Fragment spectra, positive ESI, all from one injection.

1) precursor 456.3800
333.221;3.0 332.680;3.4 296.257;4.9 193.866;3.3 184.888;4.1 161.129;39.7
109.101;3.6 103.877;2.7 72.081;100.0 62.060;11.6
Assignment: Candidate ion formulas, none certain: C25H50N3O4+, score 0.34. Small ions: 161.129 C7H17N2O2+, 72.081 C4H10N+, 62.060 C2H8NO+. RT 410 s.

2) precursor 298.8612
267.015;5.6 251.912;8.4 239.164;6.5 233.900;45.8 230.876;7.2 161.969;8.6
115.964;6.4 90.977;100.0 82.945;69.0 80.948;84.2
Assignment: Reads as inorganic or metal-containing ion. RT 713 s.

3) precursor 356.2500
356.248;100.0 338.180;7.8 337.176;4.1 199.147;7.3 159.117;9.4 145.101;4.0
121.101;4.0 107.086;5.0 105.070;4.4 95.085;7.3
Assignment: Small ions: 145.101 C11H13+, 121.101 C9H13+, 107.086 C8H11+, 105.070 C8H9+, 95.085 C7H11+. RT 274 s.

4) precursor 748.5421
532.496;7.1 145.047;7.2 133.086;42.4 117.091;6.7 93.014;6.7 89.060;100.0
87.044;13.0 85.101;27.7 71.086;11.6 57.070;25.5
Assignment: [M+NH4]+ of C36H74O14; a weak lead is CCCCCCCCCCOCCOCCOCCOCCOCCOCCOCCOCCOCCOCCOCCOCCOCCO or something close to it. Class: Organooxygen compounds. RT 375 s.
Possible structures for C36H74O14 [M+NH4]+ (probability): 59% CCCCCCCCCCOCCOCCOCCOCCOCCOCCOCCOCCOCCOCCOCCOCCOCCO; 41% other
Fragment ions: 57.070 C4H9+; 71.086 C5H11+; 85.101 C6H13+; 87.044 C4H7O2+; 89.060 C4H9O2+; 117.091 C6H13O2+; 133.086 C6H13O3+; 532.496 C31H66NO5+

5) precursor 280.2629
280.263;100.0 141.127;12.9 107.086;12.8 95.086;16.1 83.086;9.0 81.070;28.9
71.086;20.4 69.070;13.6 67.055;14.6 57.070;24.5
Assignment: A weak lead: FA 18:2 amide, C18H33NO, [M+H]+. RT 429 s.
Fragment ions: 57.070 C4H9+; 67.055 C5H7+; 69.070 C5H9+; 71.086 C5H11+; 81.070 C6H9+ loss of C12H25NO; 83.086 C6H11+ loss of C12H23NO; 95.086 C7H11+ loss of C11H23NO; 107.086 C8H11+ loss of C10H23NO; 141.127 C9H17O+ loss of C9H17N; 280.263 C18H34NO+ precursor

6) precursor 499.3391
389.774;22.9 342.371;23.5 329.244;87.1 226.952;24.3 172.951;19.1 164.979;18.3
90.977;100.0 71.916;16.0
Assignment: Best ion formula, uncertain: C29H48NaO5+. Another ion of the same compound would help confirm this. RT 385 s.

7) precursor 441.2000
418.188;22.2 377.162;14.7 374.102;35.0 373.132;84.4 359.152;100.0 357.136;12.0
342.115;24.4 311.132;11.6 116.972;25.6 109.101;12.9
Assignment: Small ions: 109.101 C8H13+. RT 451 s.

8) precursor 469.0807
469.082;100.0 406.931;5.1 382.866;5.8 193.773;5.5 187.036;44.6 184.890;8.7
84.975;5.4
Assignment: Reads as inorganic or metal-containing ion. RT 511 s.

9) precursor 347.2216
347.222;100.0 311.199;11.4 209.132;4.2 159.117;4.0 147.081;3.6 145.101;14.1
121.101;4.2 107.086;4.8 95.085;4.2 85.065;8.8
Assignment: C21H31O4+; most likely C21H30O4 as [M+H]+. No structure assigned. Class: Steroids and steroid derivatives. RT 291 s.
Possible structures for C21H30O4 [M+H]+ (probability): 17% CC(=O)C1CCC2C3=CC(=O)C4CC(O)CCC4(C)C3C(O)CC12C; 9% CC(=O)C1CCC2C3C(=O)C=C4CC(O)CCC4(C)C3C(O)CC12C; 6% CC(=O)C1CCC2C3=CC(=O)C4CC(O)C(O)CC4(C)C3CCC12C; 3% CC(=O)C1CCC2C3CCC45OC4C(=O)CC(O)C5(C)C3CCC12C; 65% other
Fragment ions: 85.065 C5H9O+; 95.085 C7H11+; 107.086 C8H11+; 121.101 C9H13+; 145.101 C11H13+; 147.081 C10H11O+; 159.117 C12H15+ loss of C9H16O4; 311.199 C21H27O2+ loss of 2 H2O; 347.222 C21H31O4+ precursor

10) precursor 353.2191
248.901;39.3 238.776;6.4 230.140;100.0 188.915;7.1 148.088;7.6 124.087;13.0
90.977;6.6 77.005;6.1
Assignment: Best ion formula, uncertain: C18H25N8+. RT 716 s.
Fragment ions: 124.087 C6H10N3+; 148.088 C8H10N3+; 230.140 C12H16N5+ loss of C6H9N3

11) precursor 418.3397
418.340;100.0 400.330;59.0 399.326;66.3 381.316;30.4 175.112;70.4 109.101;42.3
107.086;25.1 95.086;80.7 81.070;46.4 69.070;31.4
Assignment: Best ion formula, uncertain: C27H45O3+. What was isolated is the M+1 isotope of that ion. RT 370 s.

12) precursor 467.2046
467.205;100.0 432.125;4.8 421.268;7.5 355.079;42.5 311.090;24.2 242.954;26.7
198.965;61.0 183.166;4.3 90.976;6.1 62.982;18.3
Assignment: Candidate ion formulas, none certain: C20H36O10P+, score 0.32. RT 406 s.

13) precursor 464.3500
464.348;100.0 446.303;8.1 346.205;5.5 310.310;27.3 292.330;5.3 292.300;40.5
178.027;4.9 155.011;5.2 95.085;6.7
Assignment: Best ion formula, uncertain: C24H51NO5P+. RT 389 s.
Possible structures for C24H50NO5P [M+H]+ (probability): 20% butyl 2-(dodecanoylamino)octyl hydrogen phosphate, CCCCCCCCCCCC(=O)NC(CCCCCC)COP(=O)(O)OCCCC; 6% CCCCCCCCCCCCCCCCC=CCCC(O)COP(=O)(O)OCCN; 74% other
Fragment ions: 95.085 C7H11+; 155.011 C3H8O5P+; 178.027 C5H9NO4P+; 292.300 C20H38N+ loss of C4H13O5P; 310.310 C20H40NO+ loss of C4H11O4P; 464.348 C24H51NO5P+ precursor

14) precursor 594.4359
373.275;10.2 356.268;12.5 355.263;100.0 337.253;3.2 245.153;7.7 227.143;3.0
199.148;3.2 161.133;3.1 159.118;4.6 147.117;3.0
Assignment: C34H60NO7+; most likely C34H56O7 as [M+NH4]+. No structure assigned. Much of the strong signal is not assigned to this ion. RT 433 s.

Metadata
Source: Rattus norvegicus
Instrument: Q Exactive
Preparation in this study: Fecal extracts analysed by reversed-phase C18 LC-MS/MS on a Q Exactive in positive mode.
Treatment: prebiotic diet
Material: feces
Setting: normal light-dark cycle
Title: ONR Primary - Rat - fecal
Accession: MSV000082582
